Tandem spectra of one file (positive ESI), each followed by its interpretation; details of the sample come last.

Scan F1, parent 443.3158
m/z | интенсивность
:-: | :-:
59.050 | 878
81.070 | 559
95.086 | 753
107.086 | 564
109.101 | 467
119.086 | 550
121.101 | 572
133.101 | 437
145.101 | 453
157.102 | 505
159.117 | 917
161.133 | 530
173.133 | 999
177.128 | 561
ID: By mass alone: 173.133 C13H17+, 161.133 C12H17+, 159.117 C12H15+, 157.102 C12H13+, 145.101 C11H13+, 133.101 C10H13+, 121.101 C9H13+, 119.086 C9H11+, 109.101 C8H13+, 107.086 C8H11+, 95.086 C7H11+, 81.070 C6H9+, 59.050 C3H7O+. No confident formula. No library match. tR 215 s.

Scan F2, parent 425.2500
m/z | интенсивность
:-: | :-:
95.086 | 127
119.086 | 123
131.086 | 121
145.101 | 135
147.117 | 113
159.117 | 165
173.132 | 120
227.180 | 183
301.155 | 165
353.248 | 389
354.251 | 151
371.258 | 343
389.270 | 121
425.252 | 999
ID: By mass alone: 173.132 C13H17+, 159.117 C12H15+, 147.117 C11H15+, 145.101 C11H13+, 131.086 C10H11+, 119.086 C9H11+, 95.086 C7H11+. No confident formula. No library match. tR 213 s.

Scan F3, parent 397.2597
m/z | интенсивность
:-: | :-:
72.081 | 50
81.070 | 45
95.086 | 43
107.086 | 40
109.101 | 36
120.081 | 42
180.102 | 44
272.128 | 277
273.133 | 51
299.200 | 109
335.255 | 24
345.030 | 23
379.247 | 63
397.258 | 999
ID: By mass alone: 109.101 C8H13+, 107.086 C8H11+, 95.086 C7H11+, 81.070 C6H9+, 72.081 C4H10N+. Candidate ion formulas, none certain: C23H33N4O2+, score 0.35. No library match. tR 213 s.

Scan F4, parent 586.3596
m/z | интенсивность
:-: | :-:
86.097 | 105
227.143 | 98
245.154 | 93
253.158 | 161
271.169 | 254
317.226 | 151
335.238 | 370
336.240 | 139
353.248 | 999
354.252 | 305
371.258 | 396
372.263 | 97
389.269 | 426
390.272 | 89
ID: Tentative composition C30H52NO10+. The call may need more than this one scan. Much of the strong signal is not assigned to this ion. tR 215 s.

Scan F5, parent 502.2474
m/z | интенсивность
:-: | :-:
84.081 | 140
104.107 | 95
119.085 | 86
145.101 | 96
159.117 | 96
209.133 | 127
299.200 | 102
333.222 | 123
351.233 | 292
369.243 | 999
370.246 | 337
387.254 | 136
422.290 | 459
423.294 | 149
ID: Tentative composition C24H40NO8S+. tR 214 s.

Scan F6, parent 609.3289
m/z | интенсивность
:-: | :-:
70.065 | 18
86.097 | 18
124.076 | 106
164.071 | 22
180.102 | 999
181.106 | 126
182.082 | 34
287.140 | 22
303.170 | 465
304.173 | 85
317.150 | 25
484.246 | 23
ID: Tentative composition C33H45N4O7+. Class: Tetrapyrroles and derivatives. tR 213 s.
Peaks:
124.076 C7H10NO+
180.102 C10H14NO2+
303.170 C17H23N2O3+

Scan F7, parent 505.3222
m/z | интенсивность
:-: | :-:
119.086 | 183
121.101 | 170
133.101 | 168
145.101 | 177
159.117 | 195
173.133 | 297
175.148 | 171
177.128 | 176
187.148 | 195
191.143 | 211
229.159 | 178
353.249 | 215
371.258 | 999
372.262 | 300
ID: By mass alone: 173.133 C13H17+, 159.117 C12H15+, 145.101 C11H13+, 133.101 C10H13+, 121.101 C9H13+, 119.086 C9H11+. No confident formula. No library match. tR 213 s.

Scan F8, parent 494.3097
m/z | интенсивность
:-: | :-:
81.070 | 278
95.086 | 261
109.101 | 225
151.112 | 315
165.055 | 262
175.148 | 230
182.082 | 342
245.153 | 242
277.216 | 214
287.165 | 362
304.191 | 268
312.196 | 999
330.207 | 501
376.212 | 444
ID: Likely formula C27H43NO7 ([M+H]+, ion C27H44NO7+). tR 216 s.
Peaks:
81.070 C6H9+
95.086 C7H11+
109.101 C8H13+
151.112 C10H15O+
165.055 C9H9O3+
175.148 C13H19+
182.082 C9H12NO3+
245.153 C16H21O2+
277.216 C18H29O2+
287.165 C18H23O3+
304.191 C18H26NO3+
330.207 C20H28NO3+
376.212 C21H30NO5+

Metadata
Species: Mus musculus
Instrument: QExactive
Material: feces
Time: 2 weeks
Strain: DBA/2J
Project: Mouse Paroxetine administration
Accession: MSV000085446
